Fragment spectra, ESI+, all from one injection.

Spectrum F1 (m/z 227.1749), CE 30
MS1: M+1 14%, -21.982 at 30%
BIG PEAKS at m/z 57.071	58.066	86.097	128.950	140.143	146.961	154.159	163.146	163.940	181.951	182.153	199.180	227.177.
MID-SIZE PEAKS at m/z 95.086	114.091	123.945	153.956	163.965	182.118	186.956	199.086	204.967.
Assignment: Ion C12H23N2O2+, likely [M+H]+ of C12H22N2O2; structure open. It comes off at 613 s.

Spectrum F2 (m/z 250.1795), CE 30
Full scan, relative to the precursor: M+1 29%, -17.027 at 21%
BIG PEAKS at m/z 205.122 [C13H17O2+ (loss of C2H7N)]	250.180 [precursor].
MID-SIZE PEAKS at m/z 231.098	232.101.
SMALL PEAKS at m/z 58.066 [C3H8N+]	72.045 [C3H6NO+]	84.044	98.060 [C5H8NO+]	102.055 [C4H8NO2+]	132.834	133.102	140.070	147.116 [C11H15+]	158.080	175.111	190.071	191.070	206.126	207.821	226.209	226.954	232.081.
Assignment: Tentative composition C15H24NO2+. It comes off at 614 s.

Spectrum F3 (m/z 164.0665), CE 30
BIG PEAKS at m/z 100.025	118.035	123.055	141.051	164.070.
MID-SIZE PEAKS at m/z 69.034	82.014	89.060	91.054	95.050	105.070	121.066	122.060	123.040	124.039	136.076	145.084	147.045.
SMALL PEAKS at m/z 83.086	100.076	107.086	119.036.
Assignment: Fragments with one fitting formula: 105.070 C8H9+, 91.054 C7H7+, 89.060 C4H9O2+. The spectrum may be mixed. It comes off at 615 s.

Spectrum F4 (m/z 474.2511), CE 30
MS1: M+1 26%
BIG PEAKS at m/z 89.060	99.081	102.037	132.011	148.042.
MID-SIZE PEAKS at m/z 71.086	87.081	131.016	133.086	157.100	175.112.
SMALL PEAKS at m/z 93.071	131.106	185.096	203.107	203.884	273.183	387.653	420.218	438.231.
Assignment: Formula candidates: C23H40NO7S+ 0.45. Fragments with one fitting formula: 133.086 C6H13O3+, 99.081 C6H11O+, 89.060 C4H9O2+, 87.081 C5H11O+, 71.086 C5H11+. Possible markers: 89.060 (polyethylene glycol unit). It comes off at 616 s.

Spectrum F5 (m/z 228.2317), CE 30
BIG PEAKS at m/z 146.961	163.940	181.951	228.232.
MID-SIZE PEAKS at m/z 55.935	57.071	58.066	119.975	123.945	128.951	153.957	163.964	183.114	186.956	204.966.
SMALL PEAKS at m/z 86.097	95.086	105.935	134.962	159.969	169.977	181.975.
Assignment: Reads as inorganic or metal-containing ion. A better scan would help confirm this. The spectrum may be mixed. It comes off at 621 s.

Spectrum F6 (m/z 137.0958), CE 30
BIG PEAKS at m/z 55.019 [C3H3O+ (loss of C6H10)]	55.055 [C4H7+ (loss of C5H6O)]	73.029	73.065 [C4H9O+ (loss of C5H4)]	81.070 [C6H9+ (loss of C3H4O)]	91.055 [C7H7+ (loss of C2H6O)]	94.040	95.086 [C7H11+ (loss of C2H2O)]	110.035	110.060	119.035	120.044	137.096 [precursor].
MID-SIZE PEAKS at m/z 67.055 [C5H7+ (loss of C4H6O)]	82.065	96.044	109.065 [C7H9O+ (loss of C2H4)]	121.028.
Assignment: Ion C9H13O+, likely [M+H]+ of C9H12O; structure open. The spectrum may be mixed. It comes off at 622 s.

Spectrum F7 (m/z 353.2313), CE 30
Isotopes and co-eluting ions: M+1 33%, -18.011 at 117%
BIG PEAKS at m/z 81.070 [C6H9+]	87.044 [C4H7O2+]	95.086 [C7H11+]	99.081 [C6H11O+]	101.060 [C5H9O2+]	105.070 [C8H9+]	111.044 [C6H7O2+]	115.039 [C5H7O3+]	119.086 [C9H11+]	129.055 [C6H9O3+]	131.085 [C10H11+]	157.101 [C12H13+]	175.148 [C13H19+]	181.085 [C10H13O3+]	189.163 [C14H21+]	201.128	203.179 [C15H23+]	263.178	281.187	289.216 [C19H29O2+ (loss of CH2O2 + H2O)]	299.201 [C20H27O2+ (loss of 3 H2O)]	317.210.
Assignment: Tentatively the lipid FA 20:4;O3 (C20H32O5, [M+H]+). It comes off at 629 s.

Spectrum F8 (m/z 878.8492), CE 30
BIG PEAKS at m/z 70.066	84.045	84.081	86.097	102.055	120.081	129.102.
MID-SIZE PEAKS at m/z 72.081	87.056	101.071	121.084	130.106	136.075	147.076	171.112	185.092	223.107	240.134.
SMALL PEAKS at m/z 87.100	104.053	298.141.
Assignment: Fragments with one fitting formula: 147.076 C5H11N2O3+, 129.102 C6H13N2O+, 120.081 C8H10N+, 102.055 C4H8NO2+, 101.071 C4H9N2O+, 87.056 C3H7N2O+, 86.097 C5H12N+, 84.081 C5H10N+, 84.045 C4H6NO+, 72.081 C4H10N+, 70.066 C4H8N+. Possible markers: 120.081 (phenylalanine immonium), 86.097 (leucine or isoleucine immonium), 84.081 (lysine or pipecolate immonium). The spectrum may be mixed. It comes off at 630 s.

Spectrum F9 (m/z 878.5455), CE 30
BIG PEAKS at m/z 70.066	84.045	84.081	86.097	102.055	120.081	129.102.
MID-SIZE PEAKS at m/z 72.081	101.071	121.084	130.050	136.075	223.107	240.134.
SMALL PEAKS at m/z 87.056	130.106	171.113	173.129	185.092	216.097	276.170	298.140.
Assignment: Fragments with one fitting formula: 130.050 C5H8NO3+, 129.102 C6H13N2O+, 120.081 C8H10N+, 102.055 C4H8NO2+, 101.071 C4H9N2O+, 86.097 C5H12N+, 84.081 C5H10N+, 84.045 C4H6NO+, 72.081 C4H10N+, 70.066 C4H8N+. Possible markers: 120.081 (phenylalanine immonium), 86.097 (leucine or isoleucine immonium), 84.081 (lysine or pipecolate immonium). The spectrum may be mixed. It comes off at 631 s.

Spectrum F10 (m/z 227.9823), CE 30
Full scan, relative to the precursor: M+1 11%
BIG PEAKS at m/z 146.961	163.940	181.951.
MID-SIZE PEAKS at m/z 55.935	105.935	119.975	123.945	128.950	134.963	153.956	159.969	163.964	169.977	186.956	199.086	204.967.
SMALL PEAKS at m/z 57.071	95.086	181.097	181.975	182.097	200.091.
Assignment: Reads as inorganic or metal-containing ion. It comes off at 632 s.

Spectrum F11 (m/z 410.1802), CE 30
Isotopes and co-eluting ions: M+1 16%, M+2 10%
BIG PEAKS at m/z 218.117 [C13H16NO2+]	234.148 [C14H20NO2+].
MID-SIZE PEAKS at m/z 219.121	235.152	410.181 [precursor].
SMALL PEAKS at m/z 85.029.
Assignment: Ion C20H28NO8+, likely [M+H]+ of C20H27NO8; structure open. It comes off at 632 s.

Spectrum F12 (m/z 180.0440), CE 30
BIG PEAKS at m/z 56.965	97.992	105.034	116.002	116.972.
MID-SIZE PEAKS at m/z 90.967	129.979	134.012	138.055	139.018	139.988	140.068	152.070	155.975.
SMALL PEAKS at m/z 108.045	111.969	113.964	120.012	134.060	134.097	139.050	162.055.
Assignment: Probably not a sample metabolite as such: calcium adduct ion, CaC6H10N3O+. The spectrum may be mixed. It comes off at 634 s.

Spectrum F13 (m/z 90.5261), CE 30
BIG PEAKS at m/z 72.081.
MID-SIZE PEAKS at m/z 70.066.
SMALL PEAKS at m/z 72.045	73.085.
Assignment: No annotation. The spectrum may be mixed. It comes off at 638 s.

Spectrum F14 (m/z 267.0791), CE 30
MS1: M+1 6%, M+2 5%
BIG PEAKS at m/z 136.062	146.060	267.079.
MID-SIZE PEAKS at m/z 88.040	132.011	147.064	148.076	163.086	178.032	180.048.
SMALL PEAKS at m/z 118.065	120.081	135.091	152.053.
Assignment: Fragments with one fitting formula: 136.062 C5H6N5+, 88.040 C3H6NO2+. Possible markers: 136.062 (protonated adenine). It comes off at 638 s.

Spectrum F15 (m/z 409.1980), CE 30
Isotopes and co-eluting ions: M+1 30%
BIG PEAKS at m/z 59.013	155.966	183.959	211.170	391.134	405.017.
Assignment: Composition C20H34KO6+; not identified further. This ion alone may not settle the call. It comes off at 638 s.

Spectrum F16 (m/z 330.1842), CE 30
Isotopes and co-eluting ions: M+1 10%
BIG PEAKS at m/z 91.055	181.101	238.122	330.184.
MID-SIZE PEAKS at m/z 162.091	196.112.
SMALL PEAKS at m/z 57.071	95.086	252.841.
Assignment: Formula candidates: C15H28N3O3S+ 0.60. Top candidate: [M+H]+ of C15H27N3O3S. Under C15H28N3O3S+: fragment formulas: 238.122 C8H20N3O3S+, 162.091 C10H12NO+, 91.055 C7H7+. It comes off at 639 s.

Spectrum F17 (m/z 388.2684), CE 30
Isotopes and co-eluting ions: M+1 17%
BIG PEAKS at m/z 93.070 [C7H9+]	99.081 [C6H11O+]	101.060 [C5H9O2+]	111.044 [C6H7O2+]	129.055 [C6H9O3+]	147.065 [C6H11O4+]	173.132 [C13H17+]	181.086 [C10H13O3+]	189.163 [C14H21+]	191.143 [C13H19O+]	299.201 [C20H27O2+ (loss of H11NO4)]	317.210 [C20H29O3+ (loss of H9NO3)].
MID-SIZE PEAKS at m/z 69.070 [C5H9+]	71.086 [C5H11+]	91.055 [C7H7+]	119.085 [C9H11+]	147.080 [C10H11O+]	157.101 [C12H13+]	193.086 [C11H13O3+]	215.142	233.153	253.195 [C19H25+].
Assignment: Tentatively 6-keto-PGF1a, CCCCCC(O)C=CC1C(O)CC(O)C1CC(=O)CCCCC(=O)O (C20H34O6, [M+NH4]+). It comes off at 640 s.
Structure candidates for C20H34O6 [M+NH4]+, most likely first: 6-keto-PGF1a, CCCCCC(O)C=CC1C(O)CC(O)C1CC(=O)CCCCC(=O)O: 0.58; CCCCCC(O)C=CC1C(O)CC2OC(C(O)CCCC(=O)O)CC21: 0.05; CCCCCC=CCC(O)C=CC(O)C1CC(O)C(CCCC(=O)O)O1: 0.04; not listed: 0.33

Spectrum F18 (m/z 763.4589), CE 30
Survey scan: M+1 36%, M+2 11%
BIG PEAKS at m/z 375.214 [C20H32NaO5+]	393.224 [C20H34NaO6+].
MID-SIZE PEAKS at m/z 394.228.
Assignment: Tentatively 6-keto-PGF1a, CCCCCC(O)C=CC1C(O)CC(O)C1CC(=O)CCCCC(=O)O (C20H34O6, [2M+Na]+). Class: Fatty Acyls. This ion alone may not settle the call. It comes off at 640 s.

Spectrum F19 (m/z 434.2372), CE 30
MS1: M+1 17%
BIG PEAKS at m/z 181.086 [C10H13O3+].
MID-SIZE PEAKS at m/z 237.149 [C14H21O3+].
SMALL PEAKS at m/z 182.089.
Assignment: Ion C20H36NO9+, likely [M+NH4]+ of C20H32O9; structure open. It comes off at 643 s.

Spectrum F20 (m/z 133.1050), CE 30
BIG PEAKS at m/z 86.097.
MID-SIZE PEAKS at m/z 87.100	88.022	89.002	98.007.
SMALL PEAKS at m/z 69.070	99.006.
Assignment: Ion C6H14NO2+, likely [M+H]+ of C6H13NO2; structure open. What was isolated is the M+1 isotope of that ion. The spectrum may be mixed. It comes off at 648 s.

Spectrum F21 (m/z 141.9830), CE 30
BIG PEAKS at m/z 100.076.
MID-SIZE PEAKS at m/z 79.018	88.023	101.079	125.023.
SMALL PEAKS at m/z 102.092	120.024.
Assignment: Fragments with one fitting formula: 79.018 C5H3O+. The spectrum may be mixed. It comes off at 648 s.

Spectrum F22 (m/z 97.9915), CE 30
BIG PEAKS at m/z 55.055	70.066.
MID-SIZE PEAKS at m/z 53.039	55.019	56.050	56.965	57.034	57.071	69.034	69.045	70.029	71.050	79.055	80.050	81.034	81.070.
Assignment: Unassigned. The spectrum may be mixed. It comes off at 649 s.

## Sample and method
Sample origin: Mus musculus
Acquired on: Thermo Q Exactive Orbitrap
This injection: treatment: unilateral ischemia-reperfusion (UIR); time: day 21 after surgery; method: positive mode; strain: C57BL/6; material: kidney
Data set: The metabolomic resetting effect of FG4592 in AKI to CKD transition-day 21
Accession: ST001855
